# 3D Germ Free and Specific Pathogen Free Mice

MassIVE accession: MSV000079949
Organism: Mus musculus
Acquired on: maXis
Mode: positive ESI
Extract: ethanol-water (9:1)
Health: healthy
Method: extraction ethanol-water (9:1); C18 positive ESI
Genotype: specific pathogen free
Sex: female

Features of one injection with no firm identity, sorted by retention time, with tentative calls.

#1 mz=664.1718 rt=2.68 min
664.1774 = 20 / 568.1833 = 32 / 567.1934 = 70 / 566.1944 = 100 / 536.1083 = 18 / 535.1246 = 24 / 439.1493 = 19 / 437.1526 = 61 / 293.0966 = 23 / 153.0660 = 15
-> Precursor loses H3PO4 to 566.1944. Formula: undetermined. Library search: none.

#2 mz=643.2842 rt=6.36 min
362.2771 = 21 / 361.2688 = 21 / 337.2246 = 16 / 336.9655 = 15 / 336.2689 = 15 / 284.0135 = 17 / 283.0195 = 100 C6H13NaO9P+ / 255.9510 = 17 / 209.0885 = 17 / 117.0914 = 16 C6H13O2+
-> A weak lead: LPI 20:4, C29H49O12P, [M+Na]+. This scan alone may not settle the call. Estimated probability 0.53.

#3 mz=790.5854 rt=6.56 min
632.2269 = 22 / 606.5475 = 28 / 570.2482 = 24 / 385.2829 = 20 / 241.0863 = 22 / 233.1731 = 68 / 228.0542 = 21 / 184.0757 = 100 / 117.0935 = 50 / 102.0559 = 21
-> Small ions: 102.0559 C4H8NO2+. Formula: undetermined. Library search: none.

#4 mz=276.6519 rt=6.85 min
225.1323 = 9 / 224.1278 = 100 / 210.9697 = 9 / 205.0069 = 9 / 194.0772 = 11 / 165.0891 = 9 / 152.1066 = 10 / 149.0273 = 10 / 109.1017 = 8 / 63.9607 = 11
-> Formula: undetermined. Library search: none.

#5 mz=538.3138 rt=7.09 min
399.6800 = 11 / 399.3041 = 19 C23H44O3P+ / 398.2943 = 35 / 397.3509 = 14 / 397.2951 = 100 C23H41O5+ / 268.1524 = 11 / 267.1573 = 13 / 239.2340 = 19 / 101.0264 = 11 / 83.0831 = 13
-> Probably PE 20:1;O, C25H48NO9P, as [M+H]+. Estimated probability 0.79.

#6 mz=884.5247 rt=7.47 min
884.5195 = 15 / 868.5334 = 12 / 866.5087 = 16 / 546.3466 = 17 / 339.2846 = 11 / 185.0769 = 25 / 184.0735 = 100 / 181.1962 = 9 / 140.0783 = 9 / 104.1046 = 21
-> Tentative composition C44H80NNaO13P+. This ion alone may not settle the call.

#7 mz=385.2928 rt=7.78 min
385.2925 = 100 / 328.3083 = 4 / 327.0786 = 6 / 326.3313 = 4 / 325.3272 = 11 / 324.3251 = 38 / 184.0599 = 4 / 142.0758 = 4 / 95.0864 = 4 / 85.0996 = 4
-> Small ions: 95.0864 C7H11+. Formula: undetermined. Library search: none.

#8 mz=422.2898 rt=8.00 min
422.2911 = 29 C24H40NO5+ (precursor) / 420.2814 = 12 / 311.1725 = 12 C16H25NO5+• / 251.1447 = 21 / 250.1801 = 14 C15H24NO2+ / 250.1422 = 100 C14H20NO3+ / 209.1169 = 20 C12H17O3+ / 208.1341 = 15 C12H18NO2+ / 147.1158 = 13 C11H15+ / 119.0844 = 13
-> Tentative composition C24H40NO5+. Estimated probability 0.69.

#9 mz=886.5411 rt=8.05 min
886.5421 = 12 C46H81NO13P+ (precursor) / 884.5160 = 16 / 831.4520 = 7 / 627.5338 = 9 C41H71O4+ / 561.3566 = 6 C29H54O8P+ / 359.2828 = 7 / 341.3070 = 9 / 209.1374 = 7 C9H21O5+ / 184.0734 = 100 C5H15NO4P+ / 81.0683 = 7
-> Tentative composition C46H81NO13P+. Estimated probability 0.60.
Candidates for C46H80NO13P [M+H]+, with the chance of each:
  0.10 CCCCCC(O)C=CC1OC(O)CC(O)C1CC=CCCCC(=O)OC(COC(=O)CCCCCCCCc1oc(CCC)c(C)c1C)COP(=O)([O-])OCC[N+](C)(C)C
  0.09 CCCCCC(O)C=CC1C(O)CC(O)C1CC(=O)CCCCC(=O)OCC(COP(=O)([O-])OCC[N+](C)(C)C)OC(=O)CCCCCCCCc1oc(CCC)c(C)c1C
  0.07 CCCCCC(O)C=CC1OC(O)CC(O)C1CC=CCCCC(=O)OCC(COP(=O)([O-])OCC[N+](C)(C)C)OC(=O)CCCCCCCCc1oc(CCC)c(C)c1C
  0.05 CCCCCC(O)C=CC1C(O)CC(O)C1CC(=O)CCCCC(=O)OC(COC(=O)CCCCCCCCc1oc(CCC)c(C)c1C)COP(=O)([O-])OCC[N+](C)(C)C
  0.69 something else

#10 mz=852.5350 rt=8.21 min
852.5474 = 14 C46H79NO11P+ (precursor) / 850.5096 = 7 / 848.5539 = 13 / 809.0139 = 6 / 808.0004 = 7 / 791.4455 = 8 / 341.3046 = 11 C21H41O3+ / 186.0772 = 11 / 185.0734 = 9 / 184.0733 = 100 C5H15NO4P+
-> Probably PC 38:7;O3, C46H78NO11P, as [M+H]+. Estimated probability 0.75.

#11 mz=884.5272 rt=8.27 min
884.5291 = 14 C44H80NNaO13P+ (precursor) / 882.5333 = 15 / 557.3303 = 13 / 427.2057 = 9 / 185.0755 = 16 / 184.0730 = 100 / 179.0699 = 10 C10H11O3+ / 162.0552 = 10 C9H8NO2+ / 157.1222 = 11 C9H17O2+ / 55.9223 = 10
-> Tentative composition C44H80NNaO13P+. This ion alone may not settle the call. Estimated probability 0.73.

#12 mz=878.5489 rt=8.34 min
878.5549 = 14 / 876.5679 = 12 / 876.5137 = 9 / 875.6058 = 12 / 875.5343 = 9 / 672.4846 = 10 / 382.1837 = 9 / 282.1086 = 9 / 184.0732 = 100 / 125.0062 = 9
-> Tentative composition C46H82NNaO11P+. This ion alone may not settle the call. Estimated probability 0.87.

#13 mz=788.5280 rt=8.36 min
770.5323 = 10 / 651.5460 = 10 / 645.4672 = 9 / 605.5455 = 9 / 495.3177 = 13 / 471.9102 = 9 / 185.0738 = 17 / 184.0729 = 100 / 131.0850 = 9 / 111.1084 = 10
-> Small ions: 131.0850 C10H11+. Formula: undetermined. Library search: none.

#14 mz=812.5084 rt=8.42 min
672.4956 = 11 / 671.4787 = 15 C39H69NaO5P+ / 670.4841 = 11 / 654.4821 = 12 / 653.4648 = 21 / 339.2894 = 13 C21H39O3+ / 313.2760 = 10 C22H35N+• / 187.1102 = 10 C11H16NaO+ / 185.0706 = 11 / 184.0740 = 100
-> Tentative composition C41H76NNaO11P+. This ion alone may not settle the call. Estimated probability 0.51.

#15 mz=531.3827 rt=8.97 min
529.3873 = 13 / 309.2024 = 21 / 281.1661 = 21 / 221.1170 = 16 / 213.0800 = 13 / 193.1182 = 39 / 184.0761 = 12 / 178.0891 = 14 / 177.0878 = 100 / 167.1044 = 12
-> Formula: undetermined. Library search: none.

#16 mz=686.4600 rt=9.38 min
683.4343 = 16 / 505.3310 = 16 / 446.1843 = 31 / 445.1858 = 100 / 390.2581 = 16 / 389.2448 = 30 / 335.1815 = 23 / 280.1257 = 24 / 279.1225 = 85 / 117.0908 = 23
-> Composition C40H64NO8+; not identified further. This scan alone may not settle the call.

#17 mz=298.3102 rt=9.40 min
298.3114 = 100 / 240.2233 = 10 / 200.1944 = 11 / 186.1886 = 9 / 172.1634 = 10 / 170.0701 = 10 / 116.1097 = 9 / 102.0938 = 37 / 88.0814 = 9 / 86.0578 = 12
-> Tentative composition C19H40NO+.

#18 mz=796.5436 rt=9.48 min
796.5477 = 17 C44H79NO9P+ (precursor) / 793.4885 = 8 / 659.4223 = 9 / 378.1872 = 9 / 365.2190 = 8 / 186.0765 = 8 / 185.0758 = 10 / 184.0730 = 100 C5H15NO4P+ / 175.1327 = 9 C9H19O3+ / 66.0442 = 9
-> Tentative composition C44H79NO9P+. This scan alone may not settle the call. Estimated probability 0.71.

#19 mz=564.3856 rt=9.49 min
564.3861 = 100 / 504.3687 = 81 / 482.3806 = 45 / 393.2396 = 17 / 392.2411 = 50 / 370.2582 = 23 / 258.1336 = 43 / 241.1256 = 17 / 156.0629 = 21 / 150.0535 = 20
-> Formula: undetermined. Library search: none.

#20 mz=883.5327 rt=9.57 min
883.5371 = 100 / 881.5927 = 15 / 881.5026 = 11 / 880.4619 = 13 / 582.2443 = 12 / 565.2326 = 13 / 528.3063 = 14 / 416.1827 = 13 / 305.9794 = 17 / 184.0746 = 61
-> Formula: undetermined. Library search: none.

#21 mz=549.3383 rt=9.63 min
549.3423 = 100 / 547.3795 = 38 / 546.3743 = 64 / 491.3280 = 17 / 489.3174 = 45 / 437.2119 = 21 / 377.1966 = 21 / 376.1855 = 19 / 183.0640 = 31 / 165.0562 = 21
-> Precursor loses C2H4O2 to 489.3174. Formula: undetermined. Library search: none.

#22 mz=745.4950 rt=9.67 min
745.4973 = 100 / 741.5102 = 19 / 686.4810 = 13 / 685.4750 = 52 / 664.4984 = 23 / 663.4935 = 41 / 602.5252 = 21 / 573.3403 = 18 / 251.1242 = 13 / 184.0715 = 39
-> Precursor loses C2H4O2 to 685.4750. Formula: undetermined. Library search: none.

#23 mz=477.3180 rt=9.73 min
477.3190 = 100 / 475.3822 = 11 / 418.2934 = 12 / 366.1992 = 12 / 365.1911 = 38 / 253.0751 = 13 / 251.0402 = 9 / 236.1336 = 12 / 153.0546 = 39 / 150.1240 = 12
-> Formula: undetermined. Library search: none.

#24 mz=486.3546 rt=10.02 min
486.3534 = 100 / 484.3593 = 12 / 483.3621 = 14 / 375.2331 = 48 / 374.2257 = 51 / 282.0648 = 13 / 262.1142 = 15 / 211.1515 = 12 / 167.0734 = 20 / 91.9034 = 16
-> Formula: undetermined. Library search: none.

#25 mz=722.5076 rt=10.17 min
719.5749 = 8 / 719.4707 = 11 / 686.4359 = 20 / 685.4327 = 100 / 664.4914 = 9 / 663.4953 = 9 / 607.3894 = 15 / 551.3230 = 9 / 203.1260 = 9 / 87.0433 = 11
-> Small ions: 87.0433 C4H7O2+. Formula: undetermined. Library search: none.

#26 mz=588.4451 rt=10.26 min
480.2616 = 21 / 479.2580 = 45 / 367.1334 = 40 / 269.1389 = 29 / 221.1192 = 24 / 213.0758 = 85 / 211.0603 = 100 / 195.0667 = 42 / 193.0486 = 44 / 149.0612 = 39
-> Tentative composition C32H62NO8+. This ion alone may not settle the call.

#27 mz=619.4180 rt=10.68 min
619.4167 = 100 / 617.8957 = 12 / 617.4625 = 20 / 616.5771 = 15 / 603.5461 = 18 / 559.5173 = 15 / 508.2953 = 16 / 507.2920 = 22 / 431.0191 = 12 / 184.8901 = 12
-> Tentative composition C34H60NaO8+.

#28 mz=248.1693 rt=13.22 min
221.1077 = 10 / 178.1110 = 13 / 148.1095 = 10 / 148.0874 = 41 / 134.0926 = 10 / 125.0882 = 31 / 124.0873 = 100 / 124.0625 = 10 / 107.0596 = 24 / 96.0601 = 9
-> Tentative composition C12H19N6+. The selected precursor is its M+1 isotope peak. Estimated probability 0.62.
